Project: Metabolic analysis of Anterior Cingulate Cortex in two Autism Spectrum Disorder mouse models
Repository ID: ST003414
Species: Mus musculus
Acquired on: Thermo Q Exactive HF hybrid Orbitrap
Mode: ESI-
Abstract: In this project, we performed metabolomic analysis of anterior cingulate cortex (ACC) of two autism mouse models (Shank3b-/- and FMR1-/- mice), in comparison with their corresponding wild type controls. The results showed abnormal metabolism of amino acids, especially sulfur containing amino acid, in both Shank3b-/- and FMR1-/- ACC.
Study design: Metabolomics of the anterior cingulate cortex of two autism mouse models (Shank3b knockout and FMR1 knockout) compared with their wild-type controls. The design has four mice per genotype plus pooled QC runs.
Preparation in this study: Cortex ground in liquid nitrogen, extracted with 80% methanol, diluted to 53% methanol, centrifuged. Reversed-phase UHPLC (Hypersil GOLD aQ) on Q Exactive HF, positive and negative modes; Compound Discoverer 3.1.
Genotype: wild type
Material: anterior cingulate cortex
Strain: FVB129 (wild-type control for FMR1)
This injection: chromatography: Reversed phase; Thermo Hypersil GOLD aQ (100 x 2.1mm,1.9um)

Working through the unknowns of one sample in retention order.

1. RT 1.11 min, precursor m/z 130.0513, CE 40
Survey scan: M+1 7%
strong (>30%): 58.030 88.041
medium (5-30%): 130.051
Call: [M-H]- of C5H9NO3, probably N-Acetyl-beta-alanine, CC(=O)NCCC(=O)O. (p = 0.79).
Possible structures for C5H9NO3 [M-H]- (probability): N-Acetyl-beta-alanine, CC(=O)NCCC(=O)O: 79%; none of these: 21%
Fragment ions: 130.051 precursor; 88.041 C3H6NO2- (C2H2O lost); 58.030 C2H4NO- (C3H4O2 lost)

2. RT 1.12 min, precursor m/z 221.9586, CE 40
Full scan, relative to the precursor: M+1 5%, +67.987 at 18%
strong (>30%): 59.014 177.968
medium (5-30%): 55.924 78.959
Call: Reads as inorganic or metal-containing ion. A better scan would help confirm this. (p = 0.78)

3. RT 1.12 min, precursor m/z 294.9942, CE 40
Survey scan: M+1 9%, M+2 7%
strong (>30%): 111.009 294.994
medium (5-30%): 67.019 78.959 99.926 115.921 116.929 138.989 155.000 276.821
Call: Formula candidates: C8H7O12- (score 0.35, explains 48%).

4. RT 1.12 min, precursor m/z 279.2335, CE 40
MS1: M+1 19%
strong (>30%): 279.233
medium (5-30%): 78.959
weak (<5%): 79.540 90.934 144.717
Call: Tentative composition C18H31O2-. A better scan would help confirm this.

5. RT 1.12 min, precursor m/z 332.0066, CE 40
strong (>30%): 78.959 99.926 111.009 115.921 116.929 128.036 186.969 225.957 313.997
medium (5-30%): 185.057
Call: Losses from the precursor: H2O to 313.997. The spectrum may be mixed.

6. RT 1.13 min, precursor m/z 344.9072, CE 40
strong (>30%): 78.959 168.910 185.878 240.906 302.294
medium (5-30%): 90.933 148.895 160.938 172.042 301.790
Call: Reads as inorganic or metal-containing ion. (p = 0.80)

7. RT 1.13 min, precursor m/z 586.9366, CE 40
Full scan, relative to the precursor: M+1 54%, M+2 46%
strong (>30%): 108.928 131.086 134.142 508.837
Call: Reads as inorganic or metal-containing ion. A better scan would help confirm this. (p = 0.78)

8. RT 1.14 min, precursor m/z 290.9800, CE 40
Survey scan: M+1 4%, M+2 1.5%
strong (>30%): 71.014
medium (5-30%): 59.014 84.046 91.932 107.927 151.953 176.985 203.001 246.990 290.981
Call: Losses from the precursor: CO2 to 246.990. Formula candidates: C4H9N2O9P2- (score 0.13, explains 54%).

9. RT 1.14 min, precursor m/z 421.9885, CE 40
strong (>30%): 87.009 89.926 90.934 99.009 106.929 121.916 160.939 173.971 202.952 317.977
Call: Reads as inorganic or metal-containing ion. (p = 0.80)

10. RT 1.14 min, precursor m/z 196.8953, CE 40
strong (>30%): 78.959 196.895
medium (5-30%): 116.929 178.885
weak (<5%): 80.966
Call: Reads as inorganic or metal-containing ion. (p = 0.80)

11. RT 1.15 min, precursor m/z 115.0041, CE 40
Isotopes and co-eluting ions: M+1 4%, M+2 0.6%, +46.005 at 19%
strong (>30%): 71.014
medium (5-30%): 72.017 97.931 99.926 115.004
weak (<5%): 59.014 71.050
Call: Tentatively Fumaric acid, O=C(O)C=CC(=O)O (C4H4O4, [M-H]-). (p = 0.66).
Possible structures for C4H4O4 [M-H]- (probability): Fumaric acid, O=C(O)C=CC(=O)O: 66%; none of these: 34%
Fragment ions: 115.004 precursor; 71.014 C3H3O2- (CO2 lost)

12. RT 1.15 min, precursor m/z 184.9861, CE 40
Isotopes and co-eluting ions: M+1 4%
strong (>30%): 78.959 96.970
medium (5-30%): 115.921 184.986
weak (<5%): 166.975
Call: Tentatively 3-phosphoglyceric acid, O=C(O)C(O)COP(=O)(O)O (C3H7O7P, [M-H]-). (p = 0.59).
Possible structures for C3H7O7P [M-H]- (probability): 3-phosphoglyceric acid, O=C(O)C(O)COP(=O)(O)O: 59%; 2-phosphoglyceric acid, O=C(O)C(CO)OP(=O)(O)O: 22%; phosphono 2,3-dihydroxypropanoate, O=C(OP(=O)(O)O)C(O)CO: 3%; none of these: 16%
Fragment ions: 184.986 precursor; 96.970 H2O4P- (C3H4O3 lost); 78.959 O3P-

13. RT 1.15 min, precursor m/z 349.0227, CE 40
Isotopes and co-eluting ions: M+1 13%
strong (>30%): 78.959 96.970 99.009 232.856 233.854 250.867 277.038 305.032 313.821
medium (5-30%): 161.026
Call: Reads as inorganic or metal-containing ion. A better scan would help confirm this. (p = 0.78)

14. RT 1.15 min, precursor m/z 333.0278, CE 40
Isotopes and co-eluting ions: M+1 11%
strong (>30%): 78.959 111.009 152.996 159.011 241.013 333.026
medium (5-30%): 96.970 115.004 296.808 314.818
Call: Unknown.

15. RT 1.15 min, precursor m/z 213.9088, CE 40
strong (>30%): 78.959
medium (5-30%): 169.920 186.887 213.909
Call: Reads as inorganic or metal-containing ion. (p = 0.80)

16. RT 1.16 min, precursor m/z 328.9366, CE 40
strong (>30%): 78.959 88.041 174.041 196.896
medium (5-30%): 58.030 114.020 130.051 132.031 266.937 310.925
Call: Not annotated. The spectrum may be mixed.

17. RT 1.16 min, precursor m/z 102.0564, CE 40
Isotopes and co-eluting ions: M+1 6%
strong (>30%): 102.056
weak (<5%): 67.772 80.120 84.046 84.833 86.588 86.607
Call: The ion is C4H8NO2-. May be an in-source fragment.

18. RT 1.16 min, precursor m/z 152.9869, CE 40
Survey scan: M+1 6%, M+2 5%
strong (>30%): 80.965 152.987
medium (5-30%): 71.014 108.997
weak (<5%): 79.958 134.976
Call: Tentatively 3-Sulfopropanoic acid, O=C(O)CCS(=O)(=O)O (C3H6O5S, [M-H]-). (p = 0.58).
Possible structures for C3H6O5S [M-H]- (probability): 3-Sulfopropanoic acid, O=C(O)CCS(=O)(=O)O: 58%; 3-hydroxy-2-oxopropane-1-sulfonic acid, O=C(CO)CS(=O)(=O)O: 5%; none of these: 37%
Fragment ions: 152.987 precursor; 108.997 C2H5O3S- (CO2 lost); 80.965 HO3S- (C3H4O2 lost); 71.014 C3H3O2- (H2O3S lost)

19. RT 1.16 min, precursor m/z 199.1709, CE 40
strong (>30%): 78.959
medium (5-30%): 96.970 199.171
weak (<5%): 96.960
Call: The ion is C12H23O2-. Much of the strong signal is not assigned to this ion. The spectrum may be mixed.

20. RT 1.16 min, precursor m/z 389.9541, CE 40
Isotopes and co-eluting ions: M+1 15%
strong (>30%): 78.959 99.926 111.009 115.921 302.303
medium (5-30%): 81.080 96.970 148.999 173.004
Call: Reads as inorganic or metal-containing ion. (p = 0.80)

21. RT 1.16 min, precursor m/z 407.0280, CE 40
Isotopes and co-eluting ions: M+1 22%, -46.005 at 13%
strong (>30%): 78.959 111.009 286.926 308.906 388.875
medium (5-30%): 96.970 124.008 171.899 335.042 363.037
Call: Reads as inorganic or metal-containing ion. (p = 0.80)

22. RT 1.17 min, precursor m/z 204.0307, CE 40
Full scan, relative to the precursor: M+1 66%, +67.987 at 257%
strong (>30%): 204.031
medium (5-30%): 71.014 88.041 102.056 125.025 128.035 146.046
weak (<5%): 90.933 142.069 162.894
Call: Reads as inorganic or metal-containing ion. A better scan would help confirm this. (p = 0.78)

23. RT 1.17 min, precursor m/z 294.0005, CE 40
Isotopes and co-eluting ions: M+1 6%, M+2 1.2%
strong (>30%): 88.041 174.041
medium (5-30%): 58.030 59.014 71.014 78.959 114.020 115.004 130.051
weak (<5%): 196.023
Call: Unassigned.

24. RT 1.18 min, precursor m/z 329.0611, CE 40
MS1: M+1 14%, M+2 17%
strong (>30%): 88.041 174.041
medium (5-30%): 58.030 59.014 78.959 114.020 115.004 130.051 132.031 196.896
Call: No annotation.

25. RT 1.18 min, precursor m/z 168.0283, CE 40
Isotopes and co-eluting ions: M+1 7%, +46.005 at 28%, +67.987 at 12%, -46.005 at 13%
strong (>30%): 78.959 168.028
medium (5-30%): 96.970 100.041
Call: The ion is C5H7NNaO4-. This ion alone may not settle the call. Much of the strong signal is not assigned to this ion.

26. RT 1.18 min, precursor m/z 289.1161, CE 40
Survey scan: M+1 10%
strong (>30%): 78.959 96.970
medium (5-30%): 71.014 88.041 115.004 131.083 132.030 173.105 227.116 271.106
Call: [M-H]- of C10H18N4O6, probably Argininosuccinic acid, N=C(NCCCC(N)C(=O)O)NC(CC(=O)O)C(=O)O. Much of the strong signal is not assigned to this ion.

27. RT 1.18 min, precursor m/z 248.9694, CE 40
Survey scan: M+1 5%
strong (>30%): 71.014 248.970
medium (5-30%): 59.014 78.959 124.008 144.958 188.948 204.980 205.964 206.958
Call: Reads as inorganic or metal-containing ion. (p = 0.80)

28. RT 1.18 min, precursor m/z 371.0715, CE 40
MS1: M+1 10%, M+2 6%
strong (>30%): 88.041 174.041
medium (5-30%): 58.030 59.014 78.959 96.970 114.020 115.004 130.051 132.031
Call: Likely spaglumic acid, CC(=O)NC(CC(=O)O)C(=O)NC(CCC(=O)O)C(=O)O or a close isomer (C11H16N2O8, [M-H+HCOONa]-). This ion alone may not settle the call. (p = 0.82).
Fragment ions: 174.041 C6H8NO5-; 132.031 C4H6NO4-; 130.051 C5H8NO3-; 115.004 C4H3O4-; 114.020 C4H4NO3-; 88.041 C3H6NO2-; 59.014 C2H3O2-; 58.030 C2H4NO-

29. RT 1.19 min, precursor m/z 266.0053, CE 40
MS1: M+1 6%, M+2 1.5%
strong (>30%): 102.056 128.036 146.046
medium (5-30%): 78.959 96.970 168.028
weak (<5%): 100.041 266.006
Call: Tentative composition C5H10NNaO8P-. This ion alone may not settle the call. (p = 0.70).
Fragment ions: 266.006 precursor; 168.028 C5H7NNaO4- (H3PO4 lost); 146.046 C5H8NO4-; 128.036 C5H6NO3-; 102.056 C4H8NO2-; 96.970 H2O4P-; 78.959 O3P-

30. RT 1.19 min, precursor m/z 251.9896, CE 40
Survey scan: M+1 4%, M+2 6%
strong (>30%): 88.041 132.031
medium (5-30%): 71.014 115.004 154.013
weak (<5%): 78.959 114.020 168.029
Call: Losses from the precursor: H3PO4 to 154.013.
